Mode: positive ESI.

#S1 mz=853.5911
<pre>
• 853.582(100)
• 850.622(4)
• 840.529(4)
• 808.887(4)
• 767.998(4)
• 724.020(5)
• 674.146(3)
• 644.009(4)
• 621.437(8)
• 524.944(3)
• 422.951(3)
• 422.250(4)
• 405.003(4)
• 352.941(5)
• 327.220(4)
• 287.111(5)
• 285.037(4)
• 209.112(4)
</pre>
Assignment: Best ion formula, uncertain: C42H86NaO15+. Another ion of the same compound would help confirm this. Retention 367 s.

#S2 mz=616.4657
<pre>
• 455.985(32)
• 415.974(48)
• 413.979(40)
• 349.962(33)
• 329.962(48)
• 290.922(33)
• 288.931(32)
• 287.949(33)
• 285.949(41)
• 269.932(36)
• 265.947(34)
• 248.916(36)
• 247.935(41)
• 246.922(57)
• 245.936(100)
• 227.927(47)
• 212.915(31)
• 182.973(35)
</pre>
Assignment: Best ion formula, uncertain: C30H66NO11+. A better scan would help confirm this. Much of the strong signal is not assigned to this ion. Retention 300 s.

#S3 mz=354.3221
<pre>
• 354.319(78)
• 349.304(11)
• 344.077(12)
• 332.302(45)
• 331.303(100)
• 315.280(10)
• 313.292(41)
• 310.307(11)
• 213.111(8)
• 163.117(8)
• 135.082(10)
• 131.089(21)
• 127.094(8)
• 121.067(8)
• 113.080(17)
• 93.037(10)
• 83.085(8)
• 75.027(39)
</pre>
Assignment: Low-mass fragments fit 83.085 C6H11+. Retention 485 s.

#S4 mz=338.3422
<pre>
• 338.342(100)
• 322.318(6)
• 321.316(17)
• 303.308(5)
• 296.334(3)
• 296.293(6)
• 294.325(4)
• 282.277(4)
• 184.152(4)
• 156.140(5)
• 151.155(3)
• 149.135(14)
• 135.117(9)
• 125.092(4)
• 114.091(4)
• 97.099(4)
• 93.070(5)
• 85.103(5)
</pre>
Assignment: Likely the lipid FA 22:1 amide (C22H43NO, [M+H]+). Retention 501 s.

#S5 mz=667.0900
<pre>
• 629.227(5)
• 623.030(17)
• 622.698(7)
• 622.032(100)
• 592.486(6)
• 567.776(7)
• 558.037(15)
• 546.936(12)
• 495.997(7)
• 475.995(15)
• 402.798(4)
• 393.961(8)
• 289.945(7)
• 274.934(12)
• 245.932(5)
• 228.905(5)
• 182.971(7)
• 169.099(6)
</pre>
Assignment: Neutral losses: C2H7N to 622.032. Tentative formulas, best first: C21H30N2NaO17P2+ (score 0.12, explains 71%). Retention 32 s.

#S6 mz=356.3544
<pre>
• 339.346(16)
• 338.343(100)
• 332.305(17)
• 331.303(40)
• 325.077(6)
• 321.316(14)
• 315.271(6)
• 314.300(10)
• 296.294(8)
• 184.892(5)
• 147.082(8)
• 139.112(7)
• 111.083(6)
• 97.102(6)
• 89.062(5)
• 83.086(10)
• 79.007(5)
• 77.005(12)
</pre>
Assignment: C22H46NO2+; most likely C22H45NO2 as [M+H]+. No structure assigned. A better scan would help confirm this. Retention 427 s.
Fragment ions: 338.343 C22H44NO+ (H2O lost) | 321.316 C22H41O+ (H2O + NH3 lost) | 296.294 C19H38NO+ (C3H8O lost) | 139.112 C9H15O+ | 97.102 C7H13+ | 83.086 C6H11+

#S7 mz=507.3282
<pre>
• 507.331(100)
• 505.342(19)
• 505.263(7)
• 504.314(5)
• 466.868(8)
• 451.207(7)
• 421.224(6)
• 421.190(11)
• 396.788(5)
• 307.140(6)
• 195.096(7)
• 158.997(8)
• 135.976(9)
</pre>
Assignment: Ion formula C27H48NaO7+; adduct and structure open. A better scan would help confirm this. Retention 387 s.

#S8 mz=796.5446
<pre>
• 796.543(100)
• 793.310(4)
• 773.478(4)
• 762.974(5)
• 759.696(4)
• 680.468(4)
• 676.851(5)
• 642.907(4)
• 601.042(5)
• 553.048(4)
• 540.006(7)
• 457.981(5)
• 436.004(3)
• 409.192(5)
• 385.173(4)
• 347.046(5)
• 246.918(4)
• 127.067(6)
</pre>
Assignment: Best ion formula, uncertain: C42H80NNaO9P+. Another ion of the same compound would help confirm this. Retention 353 s.

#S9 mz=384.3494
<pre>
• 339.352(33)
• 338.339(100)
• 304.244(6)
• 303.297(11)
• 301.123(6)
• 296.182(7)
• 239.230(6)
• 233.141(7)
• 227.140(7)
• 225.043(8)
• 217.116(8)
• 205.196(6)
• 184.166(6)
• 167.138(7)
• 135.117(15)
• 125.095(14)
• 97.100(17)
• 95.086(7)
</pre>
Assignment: C23H46NO3+; most likely C23H45NO3 as [M+H]+. No structure assigned. A better scan would help confirm this. Retention 461 s.
Fragment ions: 338.339 C22H44NO+ (CH2O2 lost) | 205.196 C15H25+ (C8H21NO3 lost) | 135.117 C10H15+ | 125.095 C8H13O+ | 95.086 C7H11+

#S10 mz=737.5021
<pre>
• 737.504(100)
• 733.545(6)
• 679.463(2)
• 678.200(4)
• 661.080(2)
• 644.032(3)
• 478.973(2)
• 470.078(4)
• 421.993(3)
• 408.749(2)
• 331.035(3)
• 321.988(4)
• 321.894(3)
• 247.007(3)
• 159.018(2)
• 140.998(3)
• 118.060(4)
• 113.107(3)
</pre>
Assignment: Best ion formula, uncertain: C36H74NaO13+. Another ion of the same compound would help confirm this. Retention 332 s.

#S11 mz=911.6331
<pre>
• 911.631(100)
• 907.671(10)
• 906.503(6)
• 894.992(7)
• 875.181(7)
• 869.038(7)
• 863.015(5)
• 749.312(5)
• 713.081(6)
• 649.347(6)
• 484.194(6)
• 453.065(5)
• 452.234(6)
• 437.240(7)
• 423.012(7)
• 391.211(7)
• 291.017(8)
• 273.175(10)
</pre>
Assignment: Best ion formula, uncertain: C45H92NaO16+. Another ion of the same compound would help confirm this. Retention 380 s.

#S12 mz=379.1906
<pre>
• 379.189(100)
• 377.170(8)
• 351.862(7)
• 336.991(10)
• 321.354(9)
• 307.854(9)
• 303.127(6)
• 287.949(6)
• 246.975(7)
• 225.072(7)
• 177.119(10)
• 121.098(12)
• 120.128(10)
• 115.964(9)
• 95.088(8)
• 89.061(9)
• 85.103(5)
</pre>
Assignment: Best ion formula, uncertain: C22H28NaO4+. A better scan would help confirm this. Retention 342 s.

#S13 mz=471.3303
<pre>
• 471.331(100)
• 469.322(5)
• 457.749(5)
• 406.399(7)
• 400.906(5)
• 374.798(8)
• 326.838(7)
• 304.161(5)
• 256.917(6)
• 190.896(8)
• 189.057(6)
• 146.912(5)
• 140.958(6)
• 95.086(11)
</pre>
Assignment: Best ion formula, uncertain: C24H48NaO7+. Another ion of the same compound would help confirm this. Retention 438 s.

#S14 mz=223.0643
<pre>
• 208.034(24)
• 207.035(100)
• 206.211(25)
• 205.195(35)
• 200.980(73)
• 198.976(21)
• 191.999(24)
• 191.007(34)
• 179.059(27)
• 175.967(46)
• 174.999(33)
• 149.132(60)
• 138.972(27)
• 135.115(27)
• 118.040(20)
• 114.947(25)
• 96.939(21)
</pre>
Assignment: Best ion formula, uncertain: C9H19S3+. A better scan would help confirm this. Much of the strong signal is not assigned to this ion. Retention 490 s.

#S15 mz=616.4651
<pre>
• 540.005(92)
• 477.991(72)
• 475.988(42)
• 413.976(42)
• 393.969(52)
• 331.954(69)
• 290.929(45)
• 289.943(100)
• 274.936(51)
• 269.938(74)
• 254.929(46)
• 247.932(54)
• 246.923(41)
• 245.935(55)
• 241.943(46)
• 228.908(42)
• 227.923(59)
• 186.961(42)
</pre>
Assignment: Best ion formula, uncertain: C30H66NO11+. A better scan would help confirm this. Much of the strong signal is not assigned to this ion. Retention 299 s.

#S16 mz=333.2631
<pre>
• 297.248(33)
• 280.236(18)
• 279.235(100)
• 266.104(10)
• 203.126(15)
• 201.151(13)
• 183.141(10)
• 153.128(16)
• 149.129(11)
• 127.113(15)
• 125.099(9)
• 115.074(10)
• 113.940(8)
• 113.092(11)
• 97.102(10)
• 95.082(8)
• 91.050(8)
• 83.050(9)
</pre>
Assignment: Best ion formula, uncertain: C18H37O5+. Retention 286 s.

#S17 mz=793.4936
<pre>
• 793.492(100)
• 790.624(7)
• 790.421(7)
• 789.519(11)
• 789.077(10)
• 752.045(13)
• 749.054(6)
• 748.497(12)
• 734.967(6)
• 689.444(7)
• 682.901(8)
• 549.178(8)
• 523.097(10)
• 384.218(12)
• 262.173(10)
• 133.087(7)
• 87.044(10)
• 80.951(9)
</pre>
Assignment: Ion formula C38H74NaO15+; adduct and structure open. Another ion of the same compound would help confirm this. Retention 401 s.

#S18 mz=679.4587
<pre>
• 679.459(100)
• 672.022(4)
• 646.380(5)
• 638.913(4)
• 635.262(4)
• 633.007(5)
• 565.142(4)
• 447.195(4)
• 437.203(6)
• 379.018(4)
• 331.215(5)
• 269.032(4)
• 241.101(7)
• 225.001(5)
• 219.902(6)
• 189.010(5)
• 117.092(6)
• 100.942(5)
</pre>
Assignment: Best ion formula, uncertain: C33H68NaO12+. Another ion of the same compound would help confirm this. Retention 316 s.

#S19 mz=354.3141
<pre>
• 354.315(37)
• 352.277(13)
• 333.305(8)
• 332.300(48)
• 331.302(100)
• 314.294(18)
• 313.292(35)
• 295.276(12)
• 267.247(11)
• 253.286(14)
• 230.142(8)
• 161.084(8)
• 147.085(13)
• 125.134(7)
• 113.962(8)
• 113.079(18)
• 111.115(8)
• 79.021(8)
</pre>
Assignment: Unassigned. Retention 447 s.

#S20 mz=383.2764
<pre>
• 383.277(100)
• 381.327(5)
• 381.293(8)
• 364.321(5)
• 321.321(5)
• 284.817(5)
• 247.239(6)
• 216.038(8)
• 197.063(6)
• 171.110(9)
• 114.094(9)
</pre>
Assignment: Best ion formula, uncertain: C22H39O5+. A better scan would help confirm this. Retention 445 s.

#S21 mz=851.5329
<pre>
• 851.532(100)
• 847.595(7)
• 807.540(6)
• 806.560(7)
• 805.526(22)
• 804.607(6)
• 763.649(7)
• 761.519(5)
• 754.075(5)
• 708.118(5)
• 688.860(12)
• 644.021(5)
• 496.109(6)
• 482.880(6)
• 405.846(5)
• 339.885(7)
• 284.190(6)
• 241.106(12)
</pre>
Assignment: Neutral losses: CO2 to 807.540, CH2O2 to 805.526. Retention 417 s.

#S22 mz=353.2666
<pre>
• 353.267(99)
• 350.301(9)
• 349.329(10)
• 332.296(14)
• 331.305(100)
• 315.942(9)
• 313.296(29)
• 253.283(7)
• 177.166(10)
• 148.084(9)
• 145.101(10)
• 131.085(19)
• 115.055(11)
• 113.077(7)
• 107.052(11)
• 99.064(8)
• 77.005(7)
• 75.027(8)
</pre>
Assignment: Ion formula C19H38NaO4+; adduct and structure open. Another ion of the same compound would help confirm this. Much of the strong signal is not assigned to this ion. Retention 431 s.

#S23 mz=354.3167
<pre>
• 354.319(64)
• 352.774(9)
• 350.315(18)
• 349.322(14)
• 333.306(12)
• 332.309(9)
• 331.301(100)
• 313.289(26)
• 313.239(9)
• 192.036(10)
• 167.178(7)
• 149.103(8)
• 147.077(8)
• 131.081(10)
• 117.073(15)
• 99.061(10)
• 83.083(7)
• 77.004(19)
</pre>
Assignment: Low-mass fragments fit 167.178 C12H23+. Retention 446 s.

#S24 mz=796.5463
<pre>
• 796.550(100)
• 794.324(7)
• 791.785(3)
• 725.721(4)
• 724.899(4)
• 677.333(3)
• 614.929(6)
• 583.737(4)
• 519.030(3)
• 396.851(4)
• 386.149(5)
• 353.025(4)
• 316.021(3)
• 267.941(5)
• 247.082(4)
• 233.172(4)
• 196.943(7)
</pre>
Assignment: Best ion formula, uncertain: C42H80NNaO9P+. Another ion of the same compound would help confirm this. Retention 350 s.

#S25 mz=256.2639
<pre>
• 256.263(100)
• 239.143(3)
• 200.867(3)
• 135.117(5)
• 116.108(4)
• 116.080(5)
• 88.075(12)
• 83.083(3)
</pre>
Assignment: C16H34NO+; most likely C16H33NO as [M+H]+. No structure assigned. Retention 425 s.

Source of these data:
Acquired on: maXis
Study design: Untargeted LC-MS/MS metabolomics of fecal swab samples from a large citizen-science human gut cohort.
Run type: blank
Project: AmericanGut3K dataset
